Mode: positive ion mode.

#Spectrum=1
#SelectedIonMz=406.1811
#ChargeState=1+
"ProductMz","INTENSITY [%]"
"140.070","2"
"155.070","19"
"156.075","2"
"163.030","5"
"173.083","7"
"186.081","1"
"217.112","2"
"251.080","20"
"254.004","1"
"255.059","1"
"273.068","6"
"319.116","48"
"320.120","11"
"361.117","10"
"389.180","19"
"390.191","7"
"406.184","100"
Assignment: Formula candidates: C14H29N3NaO9+ (84% of fragment height). Eluted at 139 s.

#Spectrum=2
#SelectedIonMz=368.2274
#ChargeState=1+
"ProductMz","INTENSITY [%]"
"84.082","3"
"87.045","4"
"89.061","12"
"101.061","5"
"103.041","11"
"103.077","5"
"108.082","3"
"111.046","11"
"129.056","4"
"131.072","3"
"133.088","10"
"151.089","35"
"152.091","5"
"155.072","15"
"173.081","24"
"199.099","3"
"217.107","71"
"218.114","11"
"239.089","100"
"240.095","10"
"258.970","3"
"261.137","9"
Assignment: Small ions: 111.046 C6H7O2+, 103.077 C5H11O2+, 89.061 C4H9O2+. Eluted at 141 s.

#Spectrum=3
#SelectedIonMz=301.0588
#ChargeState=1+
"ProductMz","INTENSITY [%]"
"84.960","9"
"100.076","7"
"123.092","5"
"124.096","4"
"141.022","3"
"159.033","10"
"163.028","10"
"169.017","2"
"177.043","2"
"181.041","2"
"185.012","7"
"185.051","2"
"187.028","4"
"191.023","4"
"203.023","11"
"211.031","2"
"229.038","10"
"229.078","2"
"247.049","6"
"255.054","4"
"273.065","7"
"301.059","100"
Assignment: Likely metal adduct ion. Eluted at 142 s.

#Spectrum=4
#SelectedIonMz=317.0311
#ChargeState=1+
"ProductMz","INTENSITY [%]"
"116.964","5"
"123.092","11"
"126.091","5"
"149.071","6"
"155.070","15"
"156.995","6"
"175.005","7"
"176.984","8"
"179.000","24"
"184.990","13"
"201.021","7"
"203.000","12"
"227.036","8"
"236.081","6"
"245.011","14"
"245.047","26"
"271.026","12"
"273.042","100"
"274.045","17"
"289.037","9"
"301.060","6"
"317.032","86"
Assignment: Mass differences fit CO2 to 273.042, CH2O2 to 271.026, C5H8O4 to 184.990. Eluted at 142 s.

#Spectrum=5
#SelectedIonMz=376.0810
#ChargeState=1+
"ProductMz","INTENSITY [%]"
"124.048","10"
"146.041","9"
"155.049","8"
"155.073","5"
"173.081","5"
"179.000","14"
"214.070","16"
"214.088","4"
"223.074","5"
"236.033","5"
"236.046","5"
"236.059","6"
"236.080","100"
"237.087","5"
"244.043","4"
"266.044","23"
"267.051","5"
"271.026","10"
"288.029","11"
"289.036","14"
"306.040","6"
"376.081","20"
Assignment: Formula candidates: C13H18N3O8S+ (97% of fragment height). Eluted at 143 s.

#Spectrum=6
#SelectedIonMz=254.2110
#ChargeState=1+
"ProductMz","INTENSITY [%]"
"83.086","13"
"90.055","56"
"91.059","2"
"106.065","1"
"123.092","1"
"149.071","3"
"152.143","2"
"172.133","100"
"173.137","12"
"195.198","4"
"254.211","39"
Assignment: Best ion formula, uncertain: C15H28NO2+. Eluted at 143 s.
Peaks:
83.086 C6H11+
90.055 C3H8NO2+
172.133 C9H18NO2+
254.211 precursor

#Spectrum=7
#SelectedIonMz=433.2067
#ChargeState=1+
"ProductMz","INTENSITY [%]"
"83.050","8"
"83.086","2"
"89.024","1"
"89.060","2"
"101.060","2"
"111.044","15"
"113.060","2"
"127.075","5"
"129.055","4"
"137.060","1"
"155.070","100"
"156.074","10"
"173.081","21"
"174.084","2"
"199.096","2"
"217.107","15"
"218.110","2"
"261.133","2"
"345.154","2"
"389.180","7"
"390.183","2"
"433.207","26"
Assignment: [M+H]+ of C20H32O10; best candidate, uncertain: 1,4,7,14,17,20-hexaoxacyclohexacosane-8,13,21,26-tetrone, O=C1CCCCC(=O)OCCOCCOC(=O)CCCCC(=O)OCCOCCO1. Eluted at 144 s.
Peaks:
83.050 C5H7O+
111.044 C6H7O2+
127.075 C7H11O2+
129.055 C6H9O3+
217.107 C10H17O5+
389.180 C18H29O9+
433.207 precursor
Ranked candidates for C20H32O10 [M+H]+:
1,4,7,14,17,20-hexaoxacyclohexacosane-8,13,21,26-tetrone, O=C1CCCCC(=O)OCCOCCOC(=O)CCCCC(=O)OCCOCCO1: 0.67
something else: 0.33

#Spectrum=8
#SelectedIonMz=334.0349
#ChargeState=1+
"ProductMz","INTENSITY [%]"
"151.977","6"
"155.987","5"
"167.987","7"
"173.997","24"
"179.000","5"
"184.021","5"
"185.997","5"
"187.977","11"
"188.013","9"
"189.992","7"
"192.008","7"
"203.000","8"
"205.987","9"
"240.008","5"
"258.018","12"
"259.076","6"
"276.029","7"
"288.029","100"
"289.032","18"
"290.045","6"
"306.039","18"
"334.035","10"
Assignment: Likely iron adduct ion: FeC11H18O8+. Eluted at 144 s.

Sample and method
Source: Homo sapiens
Mass spectrometer: Q Exactive
Study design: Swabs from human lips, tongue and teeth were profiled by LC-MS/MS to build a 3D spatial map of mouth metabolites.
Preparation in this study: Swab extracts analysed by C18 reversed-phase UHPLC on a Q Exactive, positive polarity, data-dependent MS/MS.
Material: mouth swab
Method: C18 RP-UHPLC, Q Exactive, positive mode
Dataset: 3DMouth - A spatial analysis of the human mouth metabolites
